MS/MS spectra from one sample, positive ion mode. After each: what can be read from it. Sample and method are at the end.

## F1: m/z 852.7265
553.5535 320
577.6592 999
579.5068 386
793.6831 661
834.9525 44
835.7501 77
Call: The ion is C51H98NO8+. A better scan would help confirm this. Retention time: 67.0 min.

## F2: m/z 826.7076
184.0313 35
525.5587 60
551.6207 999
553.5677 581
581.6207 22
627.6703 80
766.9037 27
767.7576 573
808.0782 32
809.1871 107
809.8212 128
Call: The ion is C49H96NO8+. A better scan would help confirm this. Retention time: 67.0 min.

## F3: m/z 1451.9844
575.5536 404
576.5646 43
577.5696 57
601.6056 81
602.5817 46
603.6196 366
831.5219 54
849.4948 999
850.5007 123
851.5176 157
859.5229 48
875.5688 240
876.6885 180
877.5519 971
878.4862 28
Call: Best ion formula, uncertain: C79H146NaO17P2+. A better scan would help confirm this. Some main peaks are unassigned, so the spectrum may be mixed. Retention time: 67.0 min.

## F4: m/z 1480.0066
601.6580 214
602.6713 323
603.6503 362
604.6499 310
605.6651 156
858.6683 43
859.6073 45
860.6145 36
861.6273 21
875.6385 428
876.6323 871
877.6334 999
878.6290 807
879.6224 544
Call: Best ion formula, uncertain: C81H148NaO17P2+. What was isolated is the M+2 isotope of that ion. Retention time: 67.0 min.

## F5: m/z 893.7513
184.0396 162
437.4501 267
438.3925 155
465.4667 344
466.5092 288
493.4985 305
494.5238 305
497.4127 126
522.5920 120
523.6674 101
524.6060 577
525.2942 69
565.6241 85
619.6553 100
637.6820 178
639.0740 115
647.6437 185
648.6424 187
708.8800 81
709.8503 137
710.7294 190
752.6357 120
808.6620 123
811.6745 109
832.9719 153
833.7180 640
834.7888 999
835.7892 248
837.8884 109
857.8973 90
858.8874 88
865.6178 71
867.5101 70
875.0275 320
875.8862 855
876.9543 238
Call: Best ion formula, uncertain: C53H101N2O8+. This ion alone may not settle the call. Retention time: 67.1 min.

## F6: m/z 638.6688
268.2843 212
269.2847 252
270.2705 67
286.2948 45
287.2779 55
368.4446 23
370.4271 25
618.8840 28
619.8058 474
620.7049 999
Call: Likely inorganic or metal-containing ion. Estimated probability 0.80. Retention time: 67.1 min.

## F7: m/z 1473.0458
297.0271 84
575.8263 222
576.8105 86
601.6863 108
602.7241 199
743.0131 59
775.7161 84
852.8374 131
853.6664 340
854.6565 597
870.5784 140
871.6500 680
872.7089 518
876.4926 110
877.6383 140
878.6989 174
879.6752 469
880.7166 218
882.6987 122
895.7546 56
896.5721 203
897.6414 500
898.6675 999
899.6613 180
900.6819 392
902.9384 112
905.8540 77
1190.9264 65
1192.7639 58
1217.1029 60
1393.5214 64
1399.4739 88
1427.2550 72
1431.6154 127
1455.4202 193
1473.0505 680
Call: Best ion formula, uncertain: C81H152NO17P2+. A better scan would help confirm this. Some main peaks are unassigned, so the spectrum may be mixed. Retention time: 67.2 min.

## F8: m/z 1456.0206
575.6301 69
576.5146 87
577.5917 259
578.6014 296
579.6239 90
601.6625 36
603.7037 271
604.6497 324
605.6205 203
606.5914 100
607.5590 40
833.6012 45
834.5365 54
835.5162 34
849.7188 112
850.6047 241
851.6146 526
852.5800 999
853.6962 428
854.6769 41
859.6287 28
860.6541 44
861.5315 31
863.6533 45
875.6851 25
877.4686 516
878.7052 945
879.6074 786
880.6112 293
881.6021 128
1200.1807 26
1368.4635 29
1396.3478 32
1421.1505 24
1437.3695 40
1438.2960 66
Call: Best ion formula, uncertain: C81H149O17P2+. This ion alone may not settle the call. Some main peaks are unassigned, so the spectrum may be mixed. Retention time: 67.3 min.

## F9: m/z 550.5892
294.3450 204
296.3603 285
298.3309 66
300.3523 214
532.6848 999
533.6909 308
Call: Likely inorganic or metal-containing ion. Estimated probability 0.80. Retention time: 67.4 min.

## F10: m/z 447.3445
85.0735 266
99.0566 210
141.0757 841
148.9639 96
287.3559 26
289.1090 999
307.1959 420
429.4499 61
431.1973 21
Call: Best ion formula, uncertain: C28H47O4+. A better scan would help confirm this. Some main peaks are unassigned, so the spectrum may be mixed. Retention time: 67.4 min.

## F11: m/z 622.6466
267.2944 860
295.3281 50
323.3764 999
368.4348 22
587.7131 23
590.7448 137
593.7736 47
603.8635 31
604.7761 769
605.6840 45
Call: Best ion formula, uncertain: C41H84NO2+. A better scan would help confirm this. Some main peaks are unassigned, so the spectrum may be mixed. Retention time: 67.4 min.

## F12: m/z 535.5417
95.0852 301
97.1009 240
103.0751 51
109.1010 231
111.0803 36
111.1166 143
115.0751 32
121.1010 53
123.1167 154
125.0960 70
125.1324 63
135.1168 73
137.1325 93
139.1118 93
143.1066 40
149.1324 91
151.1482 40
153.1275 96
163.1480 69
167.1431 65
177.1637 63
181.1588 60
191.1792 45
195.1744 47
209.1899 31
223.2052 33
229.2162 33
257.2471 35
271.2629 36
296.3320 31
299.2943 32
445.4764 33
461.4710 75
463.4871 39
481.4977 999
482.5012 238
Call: Likely inorganic or metal-containing ion. A better scan would help confirm this. Estimated probability 0.77. Retention time: 67.5 min.

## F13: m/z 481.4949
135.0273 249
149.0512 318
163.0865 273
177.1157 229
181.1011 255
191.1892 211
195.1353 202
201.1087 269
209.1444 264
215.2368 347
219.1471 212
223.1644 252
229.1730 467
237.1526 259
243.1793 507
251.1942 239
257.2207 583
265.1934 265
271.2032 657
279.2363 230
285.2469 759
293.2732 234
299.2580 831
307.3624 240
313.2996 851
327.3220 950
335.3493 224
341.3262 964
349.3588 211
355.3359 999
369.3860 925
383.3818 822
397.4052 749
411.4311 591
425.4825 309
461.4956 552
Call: Best ion formula, uncertain: C32H65O2+. A better scan would help confirm this. Some main peaks are unassigned, so the spectrum may be mixed. Retention time: 67.5 min.

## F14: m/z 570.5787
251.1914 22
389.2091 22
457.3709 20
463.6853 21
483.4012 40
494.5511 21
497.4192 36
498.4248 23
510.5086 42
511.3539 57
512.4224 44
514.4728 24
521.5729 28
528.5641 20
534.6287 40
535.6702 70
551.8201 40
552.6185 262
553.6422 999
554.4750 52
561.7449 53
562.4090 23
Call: Best ion formula, uncertain: C36H76NO3+. A better scan would help confirm this. Retention time: 67.5 min.

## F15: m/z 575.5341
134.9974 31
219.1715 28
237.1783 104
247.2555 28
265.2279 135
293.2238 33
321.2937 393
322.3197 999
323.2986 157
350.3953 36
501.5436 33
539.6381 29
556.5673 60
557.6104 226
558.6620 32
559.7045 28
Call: Best ion formula, uncertain: C36H72NaO3+. This ion alone may not settle the call. Retention time: 67.5 min.

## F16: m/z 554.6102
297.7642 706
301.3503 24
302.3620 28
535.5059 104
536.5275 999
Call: Likely inorganic or metal-containing ion. Estimated probability 0.65. Retention time: 67.5 min.

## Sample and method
Source: Homo sapiens
Instrument: LTQ Orbitrap Velos
Sample metadata: method: lipidomics, positive mode; material: Calu-3 2B4 cells; treatment: icMERS-CoV infection; time: 12 hours
Dataset: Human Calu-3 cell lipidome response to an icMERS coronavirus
